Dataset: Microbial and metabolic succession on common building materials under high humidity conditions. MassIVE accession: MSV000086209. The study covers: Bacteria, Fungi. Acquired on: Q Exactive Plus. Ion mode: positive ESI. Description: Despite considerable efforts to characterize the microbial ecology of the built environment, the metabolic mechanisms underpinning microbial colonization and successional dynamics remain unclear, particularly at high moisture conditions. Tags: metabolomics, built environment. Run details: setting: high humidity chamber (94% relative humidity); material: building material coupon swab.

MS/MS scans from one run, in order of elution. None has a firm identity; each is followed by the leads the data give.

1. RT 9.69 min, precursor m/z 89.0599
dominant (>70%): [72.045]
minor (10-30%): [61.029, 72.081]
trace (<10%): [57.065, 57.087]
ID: Best ion formula, uncertain: C4H9O2+. A better scan would help confirm this. Some main peaks are unassigned, so the spectrum may be mixed.

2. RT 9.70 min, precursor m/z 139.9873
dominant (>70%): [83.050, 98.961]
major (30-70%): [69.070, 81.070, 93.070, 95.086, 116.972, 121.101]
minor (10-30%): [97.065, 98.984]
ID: No formula scored well. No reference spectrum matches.

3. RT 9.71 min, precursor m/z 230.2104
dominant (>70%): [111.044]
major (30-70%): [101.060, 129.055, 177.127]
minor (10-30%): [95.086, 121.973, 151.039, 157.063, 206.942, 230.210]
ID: Best ion formula, uncertain: C13H28NO2+.

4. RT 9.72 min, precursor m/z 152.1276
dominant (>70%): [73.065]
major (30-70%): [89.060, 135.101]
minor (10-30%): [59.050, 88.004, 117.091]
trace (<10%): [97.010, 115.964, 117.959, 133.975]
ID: [M+NH4]+ of C6H14O3; best candidate, uncertain: 2-(2-Ethoxyethoxy)ethanol, CCOCCOCCO. Likely class: Organooxygen compounds. Estimated probability 0.65.
Possible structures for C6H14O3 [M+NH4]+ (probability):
0.65 2-(2-Ethoxyethoxy)ethanol, CCOCCOCCO
0.35 other
Peak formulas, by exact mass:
59.050 C3H7O+ (C3H11NO2 lost)
73.065 C4H9O+ (C2H9NO2 lost)
89.060 C4H9O2+ (C2H9NO lost)
117.091 C6H13O2+ (H2O + NH3 lost)
135.101 C6H15O3+ (NH3 lost)

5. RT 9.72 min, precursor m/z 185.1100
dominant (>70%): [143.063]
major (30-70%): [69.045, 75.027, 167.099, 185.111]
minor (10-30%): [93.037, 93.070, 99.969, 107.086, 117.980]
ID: Mass differences fit H2O to 167.099, C3H6 to 143.063. Low-mass fragments fit 107.086 C8H11+, 93.070 C7H9+, 69.045 C3H5N2+. No formula scored well. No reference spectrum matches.

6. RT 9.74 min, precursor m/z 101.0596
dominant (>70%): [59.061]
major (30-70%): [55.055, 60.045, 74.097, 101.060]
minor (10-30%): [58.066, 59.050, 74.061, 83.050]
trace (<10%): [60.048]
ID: Composition C5H9O2+; not identified further.

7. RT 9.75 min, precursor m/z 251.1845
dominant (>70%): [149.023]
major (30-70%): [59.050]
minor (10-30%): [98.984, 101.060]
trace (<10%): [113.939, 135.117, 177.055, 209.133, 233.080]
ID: Best ion formula, uncertain: C12H27O5+. The call may need more than this one scan. Some main peaks are unassigned, so the spectrum may be mixed.

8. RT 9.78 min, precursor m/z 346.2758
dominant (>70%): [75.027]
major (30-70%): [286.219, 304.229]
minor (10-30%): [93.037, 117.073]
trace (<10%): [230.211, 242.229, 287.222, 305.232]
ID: Mass differences fit C3H6 to 304.229. Formula candidates: C19H40NO2S+ 0.16. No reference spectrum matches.
